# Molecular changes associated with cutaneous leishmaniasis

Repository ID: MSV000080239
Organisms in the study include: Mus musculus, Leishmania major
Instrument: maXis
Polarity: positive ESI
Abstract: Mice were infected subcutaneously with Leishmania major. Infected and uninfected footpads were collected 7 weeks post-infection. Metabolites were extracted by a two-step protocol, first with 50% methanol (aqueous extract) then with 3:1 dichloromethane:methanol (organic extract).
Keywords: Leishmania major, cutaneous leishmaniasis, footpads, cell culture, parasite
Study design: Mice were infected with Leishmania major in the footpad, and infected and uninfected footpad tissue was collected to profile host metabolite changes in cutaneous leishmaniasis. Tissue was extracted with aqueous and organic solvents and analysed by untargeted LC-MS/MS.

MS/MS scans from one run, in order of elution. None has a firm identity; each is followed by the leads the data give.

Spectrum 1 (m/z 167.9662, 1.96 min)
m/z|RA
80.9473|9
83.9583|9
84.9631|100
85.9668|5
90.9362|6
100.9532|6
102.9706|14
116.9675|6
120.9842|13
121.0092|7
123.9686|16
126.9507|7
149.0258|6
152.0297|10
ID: Likely inorganic or metal-containing ion. This scan alone may not settle the call. (p = 0.77)

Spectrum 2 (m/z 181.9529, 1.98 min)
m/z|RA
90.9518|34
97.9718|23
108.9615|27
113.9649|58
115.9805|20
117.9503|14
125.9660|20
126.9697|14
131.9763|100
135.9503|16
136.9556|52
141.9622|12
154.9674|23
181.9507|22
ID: Likely inorganic or metal-containing ion. (p = 0.80)

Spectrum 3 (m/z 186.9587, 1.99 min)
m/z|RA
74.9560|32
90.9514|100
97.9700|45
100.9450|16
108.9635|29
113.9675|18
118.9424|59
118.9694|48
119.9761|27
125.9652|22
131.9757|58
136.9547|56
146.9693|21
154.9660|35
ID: Likely inorganic or metal-containing ion. (p = 0.80)

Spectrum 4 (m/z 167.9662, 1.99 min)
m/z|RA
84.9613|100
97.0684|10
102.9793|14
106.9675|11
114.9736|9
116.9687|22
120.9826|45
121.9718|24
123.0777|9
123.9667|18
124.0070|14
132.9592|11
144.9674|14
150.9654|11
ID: Likely inorganic or metal-containing ion. This scan alone may not settle the call. (p = 0.77)

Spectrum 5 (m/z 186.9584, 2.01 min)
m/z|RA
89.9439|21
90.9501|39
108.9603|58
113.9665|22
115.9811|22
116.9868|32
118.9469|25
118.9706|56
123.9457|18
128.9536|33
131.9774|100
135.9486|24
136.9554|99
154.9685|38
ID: Likely inorganic or metal-containing ion. (p = 0.80)

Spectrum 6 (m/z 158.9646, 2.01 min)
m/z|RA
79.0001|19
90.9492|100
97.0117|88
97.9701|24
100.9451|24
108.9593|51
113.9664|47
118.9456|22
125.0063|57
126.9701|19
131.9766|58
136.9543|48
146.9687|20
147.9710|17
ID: Likely inorganic or metal-containing ion. This scan alone may not settle the call. (p = 0.78)

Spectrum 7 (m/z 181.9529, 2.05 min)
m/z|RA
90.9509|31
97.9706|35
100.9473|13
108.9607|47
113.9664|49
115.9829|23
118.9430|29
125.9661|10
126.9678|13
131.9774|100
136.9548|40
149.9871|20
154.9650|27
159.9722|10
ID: Likely inorganic or metal-containing ion. (p = 0.80)

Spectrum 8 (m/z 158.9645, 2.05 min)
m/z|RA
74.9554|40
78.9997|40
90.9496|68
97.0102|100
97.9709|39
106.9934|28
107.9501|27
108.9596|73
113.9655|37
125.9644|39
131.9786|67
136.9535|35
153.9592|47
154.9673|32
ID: Likely inorganic or metal-containing ion. (p = 0.80)

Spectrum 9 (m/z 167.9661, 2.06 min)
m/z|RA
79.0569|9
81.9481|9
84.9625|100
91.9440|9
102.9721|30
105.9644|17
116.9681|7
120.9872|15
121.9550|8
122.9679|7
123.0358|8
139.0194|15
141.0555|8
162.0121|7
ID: Likely inorganic or metal-containing ion. This scan alone may not settle the call. (p = 0.78)

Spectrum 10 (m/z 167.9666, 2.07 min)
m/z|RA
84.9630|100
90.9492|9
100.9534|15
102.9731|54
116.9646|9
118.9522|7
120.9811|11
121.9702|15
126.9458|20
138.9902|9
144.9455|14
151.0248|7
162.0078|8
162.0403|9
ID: Likely inorganic or metal-containing ion. (p = 0.80)

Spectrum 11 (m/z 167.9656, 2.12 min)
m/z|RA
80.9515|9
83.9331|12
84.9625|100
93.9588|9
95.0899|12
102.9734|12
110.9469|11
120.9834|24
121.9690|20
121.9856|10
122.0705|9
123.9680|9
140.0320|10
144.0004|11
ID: Likely inorganic or metal-containing ion. This scan alone may not settle the call. (p = 0.78)

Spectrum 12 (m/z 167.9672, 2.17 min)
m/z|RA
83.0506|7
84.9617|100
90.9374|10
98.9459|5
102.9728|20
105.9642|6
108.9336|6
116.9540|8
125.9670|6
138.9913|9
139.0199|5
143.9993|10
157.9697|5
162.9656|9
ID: Likely inorganic or metal-containing ion. (p = 0.80)

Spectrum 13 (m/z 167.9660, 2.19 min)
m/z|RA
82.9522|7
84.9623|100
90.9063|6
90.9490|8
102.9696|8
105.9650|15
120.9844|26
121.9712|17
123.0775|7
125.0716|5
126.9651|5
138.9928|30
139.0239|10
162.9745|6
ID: Likely inorganic or metal-containing ion. (p = 0.80)

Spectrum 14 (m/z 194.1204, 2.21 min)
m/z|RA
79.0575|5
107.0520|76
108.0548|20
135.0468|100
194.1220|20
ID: Mass differences fit C3H9N to 135.0468. Formula candidates: C8H20NO2S+ (41% of fragment height).

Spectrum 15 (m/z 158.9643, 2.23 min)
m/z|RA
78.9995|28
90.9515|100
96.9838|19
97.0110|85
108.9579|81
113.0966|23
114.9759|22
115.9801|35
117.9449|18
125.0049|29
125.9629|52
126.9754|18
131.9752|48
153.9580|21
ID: Likely inorganic or metal-containing ion. (p = 0.80)

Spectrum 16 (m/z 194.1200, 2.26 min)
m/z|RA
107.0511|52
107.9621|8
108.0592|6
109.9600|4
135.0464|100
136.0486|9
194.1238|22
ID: Tentative composition C11H16NO2+. This scan alone may not settle the call. Much of the strong signal is not assigned to this ion.

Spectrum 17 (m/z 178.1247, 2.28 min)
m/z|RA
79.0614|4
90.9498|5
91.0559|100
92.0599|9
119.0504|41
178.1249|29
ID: Tentative composition C11H16NO+. This scan alone may not settle the call. (p = 0.86).
Possible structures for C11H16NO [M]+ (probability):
(2-formylphenyl)methyl-trimethylazanium, C[N+](C)(C)Cc1ccccc1C=O 31%
(4-formylphenyl)methyl-trimethylazanium, C[N+](C)(C)Cc1ccc(C=O)cc1 20%
trimethyl-(2-oxo-1-phenylethyl)azanium, C[N+](C)(C)C(C=O)c1ccccc1 4%
trimethyl(phenacyl)azanium, C[N+](C)(C)CC(=O)c1ccccc1 4%
none of these 41%
Peak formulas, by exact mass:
91.0559: C7H7+ (C4H9NO lost)
119.0504: C8H7O+ (C3H9N lost)
178.1249: precursor

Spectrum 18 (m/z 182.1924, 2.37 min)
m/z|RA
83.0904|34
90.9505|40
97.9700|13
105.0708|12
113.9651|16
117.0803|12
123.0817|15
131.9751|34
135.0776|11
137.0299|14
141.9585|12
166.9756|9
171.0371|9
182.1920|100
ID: Tentative composition C12H24N+. The call may need more than this one scan. Much of the strong signal is not assigned to this ion.

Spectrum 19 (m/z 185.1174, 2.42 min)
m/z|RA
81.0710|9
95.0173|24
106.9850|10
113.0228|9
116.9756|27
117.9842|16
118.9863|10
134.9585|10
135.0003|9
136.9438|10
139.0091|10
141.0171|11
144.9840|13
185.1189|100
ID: Unassigned.

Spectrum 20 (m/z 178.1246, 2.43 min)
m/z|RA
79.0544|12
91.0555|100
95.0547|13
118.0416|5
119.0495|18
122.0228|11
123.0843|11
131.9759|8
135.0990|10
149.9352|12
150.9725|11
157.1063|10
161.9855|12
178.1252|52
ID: Formula candidates: C11H16NO+ (41% of fragment height).

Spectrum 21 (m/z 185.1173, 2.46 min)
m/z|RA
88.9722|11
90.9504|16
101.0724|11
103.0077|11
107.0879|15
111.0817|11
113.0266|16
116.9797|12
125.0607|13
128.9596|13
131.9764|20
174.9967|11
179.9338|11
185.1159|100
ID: Unassigned.

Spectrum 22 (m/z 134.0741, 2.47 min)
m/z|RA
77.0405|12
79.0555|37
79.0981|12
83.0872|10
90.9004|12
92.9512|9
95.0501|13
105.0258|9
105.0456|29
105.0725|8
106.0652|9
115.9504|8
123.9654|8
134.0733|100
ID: Not annotated.

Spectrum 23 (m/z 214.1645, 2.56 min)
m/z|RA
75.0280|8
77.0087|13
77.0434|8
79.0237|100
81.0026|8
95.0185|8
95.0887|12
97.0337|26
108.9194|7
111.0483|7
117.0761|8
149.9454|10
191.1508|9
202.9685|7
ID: No confident match or formula.

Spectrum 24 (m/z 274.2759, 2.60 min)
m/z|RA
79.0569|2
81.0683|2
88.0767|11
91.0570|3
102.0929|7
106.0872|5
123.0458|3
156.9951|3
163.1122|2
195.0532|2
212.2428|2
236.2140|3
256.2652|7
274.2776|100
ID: Tentative composition C16H36NO2+.

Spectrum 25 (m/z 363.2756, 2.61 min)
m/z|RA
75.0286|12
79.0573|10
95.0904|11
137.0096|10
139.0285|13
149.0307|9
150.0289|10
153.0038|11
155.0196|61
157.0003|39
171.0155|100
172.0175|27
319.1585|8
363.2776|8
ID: No confident match or formula.

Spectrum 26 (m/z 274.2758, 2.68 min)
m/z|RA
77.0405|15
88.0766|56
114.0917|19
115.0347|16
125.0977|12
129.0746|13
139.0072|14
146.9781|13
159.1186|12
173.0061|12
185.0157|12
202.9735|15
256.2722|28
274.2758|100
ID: Tentative composition C16H36NO2+. This scan alone may not settle the call. Much of the strong signal is not assigned to this ion.

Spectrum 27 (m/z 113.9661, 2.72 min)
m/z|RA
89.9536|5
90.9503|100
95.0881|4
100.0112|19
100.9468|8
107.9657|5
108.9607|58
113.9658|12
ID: Likely inorganic or metal-containing ion. This scan alone may not settle the call. (p = 0.59)

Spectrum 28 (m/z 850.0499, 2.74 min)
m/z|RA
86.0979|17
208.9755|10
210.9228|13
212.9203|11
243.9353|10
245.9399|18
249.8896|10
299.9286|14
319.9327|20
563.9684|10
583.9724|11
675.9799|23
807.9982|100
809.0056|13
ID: Mass differences fit C3H6 to 807.9982.

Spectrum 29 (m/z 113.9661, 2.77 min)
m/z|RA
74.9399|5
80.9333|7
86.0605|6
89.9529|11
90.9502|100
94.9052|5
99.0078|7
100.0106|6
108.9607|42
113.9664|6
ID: Likely iron adduct ion: FeC2H4NO+. (p = 0.96)
